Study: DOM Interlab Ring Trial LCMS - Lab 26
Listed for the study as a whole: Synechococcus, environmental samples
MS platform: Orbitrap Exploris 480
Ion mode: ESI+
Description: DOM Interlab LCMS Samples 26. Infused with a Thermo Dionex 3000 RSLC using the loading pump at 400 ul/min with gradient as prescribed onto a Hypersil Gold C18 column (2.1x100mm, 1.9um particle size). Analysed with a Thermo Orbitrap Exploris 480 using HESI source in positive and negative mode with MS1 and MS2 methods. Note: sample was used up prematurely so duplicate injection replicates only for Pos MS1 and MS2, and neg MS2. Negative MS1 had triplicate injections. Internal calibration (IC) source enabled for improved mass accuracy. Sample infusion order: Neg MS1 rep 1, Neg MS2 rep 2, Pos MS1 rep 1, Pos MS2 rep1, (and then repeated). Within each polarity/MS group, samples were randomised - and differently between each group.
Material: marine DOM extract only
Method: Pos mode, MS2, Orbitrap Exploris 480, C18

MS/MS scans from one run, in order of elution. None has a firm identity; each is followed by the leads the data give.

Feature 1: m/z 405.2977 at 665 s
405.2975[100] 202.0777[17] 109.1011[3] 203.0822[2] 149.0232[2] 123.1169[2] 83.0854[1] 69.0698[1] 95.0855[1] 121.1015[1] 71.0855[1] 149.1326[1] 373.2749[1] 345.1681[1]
Ion formula probably C23H42NaO4+. Another ion of the same compound would help confirm this.

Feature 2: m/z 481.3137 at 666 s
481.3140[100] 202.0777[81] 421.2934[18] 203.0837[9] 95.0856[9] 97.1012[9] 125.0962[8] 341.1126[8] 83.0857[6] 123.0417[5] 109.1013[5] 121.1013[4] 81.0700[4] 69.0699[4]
Mass differences fit C2H4O2 to 421.2934. Low-mass fragments fit 125.0962 C8H13O+, 121.1013 C9H13+, 109.1013 C8H13+, 97.1012 C7H13+, 95.0856 C7H11+, 83.0857 C6H11+, 81.0700 C6H9+. Candidate ion formulas, none certain: C25H46NaO7+ (88% of fragment height).

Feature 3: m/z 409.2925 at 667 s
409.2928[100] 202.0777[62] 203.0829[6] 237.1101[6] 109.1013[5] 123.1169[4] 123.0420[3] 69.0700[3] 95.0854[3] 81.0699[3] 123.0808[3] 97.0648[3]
Low-mass fragments fit 123.1169 C9H15+, 109.1013 C8H13+. Candidate ion formulas, none certain: C22H42NaO5+ (76% of fragment height).

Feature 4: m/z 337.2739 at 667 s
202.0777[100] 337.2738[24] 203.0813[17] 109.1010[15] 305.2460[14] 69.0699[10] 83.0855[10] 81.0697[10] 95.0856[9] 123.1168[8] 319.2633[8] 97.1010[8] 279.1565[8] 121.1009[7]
Ion formula C21H37O3+; adduct and structure open.

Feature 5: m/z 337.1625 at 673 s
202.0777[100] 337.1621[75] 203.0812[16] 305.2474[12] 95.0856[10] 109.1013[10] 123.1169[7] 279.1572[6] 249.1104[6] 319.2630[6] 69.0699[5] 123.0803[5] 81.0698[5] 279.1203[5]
Ion formula probably C16H26NaO6+.

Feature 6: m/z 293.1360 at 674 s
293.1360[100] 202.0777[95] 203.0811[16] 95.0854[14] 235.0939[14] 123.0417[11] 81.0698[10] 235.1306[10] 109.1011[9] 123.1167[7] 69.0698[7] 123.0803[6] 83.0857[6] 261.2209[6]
Ion formula probably C14H22NaO5+. The call may need more than this one scan.

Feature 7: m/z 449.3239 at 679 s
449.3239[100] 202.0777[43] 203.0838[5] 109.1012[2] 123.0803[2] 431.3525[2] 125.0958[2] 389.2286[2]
Ion formula probably C25H46NaO5+. Another ion of the same compound would help confirm this.

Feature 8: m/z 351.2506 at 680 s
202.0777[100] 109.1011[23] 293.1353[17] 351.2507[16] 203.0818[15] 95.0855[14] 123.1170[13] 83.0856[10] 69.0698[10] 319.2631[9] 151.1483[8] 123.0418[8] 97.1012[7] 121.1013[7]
Low-mass fragments fit 151.1483 C11H19+, 123.1170 C9H15+, 121.1013 C9H13+, 109.1011 C8H13+, 97.1012 C7H13+, 95.0855 C7H11+, 83.0856 C6H11+, 69.0698 C5H9+.

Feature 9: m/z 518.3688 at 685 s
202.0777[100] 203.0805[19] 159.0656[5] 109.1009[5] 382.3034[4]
[M+NH4]+ of C27H48O8; a weak lead is 2,3-diacetyloxypropyl 9-acetyloxyoctadecanoate, CCCCCCCCCC(CCCCCCCC(=O)OCC(COC(C)=O)OC(C)=O)OC(C)=O or something close to it. Another ion of the same compound would help confirm this. Estimated probability 0.52.
Peak assignments: 159.0656 = C7H11O4+; 109.1009 = C8H13+

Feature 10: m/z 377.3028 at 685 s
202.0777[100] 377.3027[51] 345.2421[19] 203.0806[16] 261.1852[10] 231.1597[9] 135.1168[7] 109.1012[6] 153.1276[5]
Low-mass fragments fit 135.1168 C10H15+, 109.1012 C8H13+.

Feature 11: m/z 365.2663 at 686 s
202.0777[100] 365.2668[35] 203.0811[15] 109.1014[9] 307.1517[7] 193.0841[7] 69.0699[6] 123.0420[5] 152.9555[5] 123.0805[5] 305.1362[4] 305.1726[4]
Low-mass fragments fit 109.1014 C8H13+, 69.0699 C5H9+.

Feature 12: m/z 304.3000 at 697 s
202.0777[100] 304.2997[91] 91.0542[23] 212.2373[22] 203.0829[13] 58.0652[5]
Ion formula probably C21H38N+.

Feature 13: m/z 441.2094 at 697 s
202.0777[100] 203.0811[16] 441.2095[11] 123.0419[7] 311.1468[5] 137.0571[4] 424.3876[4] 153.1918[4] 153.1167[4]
Ion formula probably C20H34NaO9+. Another ion of the same compound would help confirm this. Estimated probability 0.62.
Peak assignments: 441.2095 = C20H34NaO9+ precursor; 311.1468 = C14H24NaO6+; 137.0571 = C6H10NaO2+; 123.0419 = C5H8NaO2+

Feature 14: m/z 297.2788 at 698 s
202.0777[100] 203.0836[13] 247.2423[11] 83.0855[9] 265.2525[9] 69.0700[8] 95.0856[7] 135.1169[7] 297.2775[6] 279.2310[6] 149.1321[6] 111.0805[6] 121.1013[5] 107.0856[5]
Likely formula C19H36O2 ([M+H]+, ion C19H37O2+). Some main peaks are unassigned, so the spectrum may be mixed.

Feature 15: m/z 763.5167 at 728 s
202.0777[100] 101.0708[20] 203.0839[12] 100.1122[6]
Low-mass fragments fit 101.0708 C4H9N2O+, 100.1122 C6H14N+.
